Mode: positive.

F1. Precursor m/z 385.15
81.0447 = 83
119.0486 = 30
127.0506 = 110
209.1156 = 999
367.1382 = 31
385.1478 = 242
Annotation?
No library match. No formula scored well. Fragments with one fitting formula: 127.0506 C5H7N2O2+, 81.0447 C4H5N2+. Eluted at 244 s.

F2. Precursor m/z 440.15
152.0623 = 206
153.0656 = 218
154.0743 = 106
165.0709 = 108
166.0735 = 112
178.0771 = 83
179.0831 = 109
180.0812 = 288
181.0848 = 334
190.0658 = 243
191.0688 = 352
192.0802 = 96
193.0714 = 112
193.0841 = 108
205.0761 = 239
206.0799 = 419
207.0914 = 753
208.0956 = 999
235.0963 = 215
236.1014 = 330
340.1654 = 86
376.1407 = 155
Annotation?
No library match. No formula scored well. Fragments with one fitting formula: 153.0656 C7H9N2O2+. Eluted at 244 s.

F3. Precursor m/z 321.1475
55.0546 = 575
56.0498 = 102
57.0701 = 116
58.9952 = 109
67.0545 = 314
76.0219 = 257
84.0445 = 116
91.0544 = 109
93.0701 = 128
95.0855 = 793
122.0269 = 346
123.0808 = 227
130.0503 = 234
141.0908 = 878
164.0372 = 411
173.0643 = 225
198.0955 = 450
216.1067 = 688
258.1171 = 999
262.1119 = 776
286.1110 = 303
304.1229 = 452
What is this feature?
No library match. No formula scored well. Fragments with one fitting formula: 141.0908 C8H13O2+, 95.0855 C7H11+, 55.0546 C4H7+. Eluted at 244 s.

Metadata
Species: Homo sapiens
Instrument: Q Exactive
Extract: chloroform/methanol/water (1:3:1)
Material: urine
Clinical group: resistant hypertension patients
Smoking: ExSmoker
Method: pHILIC, Q Exactive, positive mode MS/MS
Study: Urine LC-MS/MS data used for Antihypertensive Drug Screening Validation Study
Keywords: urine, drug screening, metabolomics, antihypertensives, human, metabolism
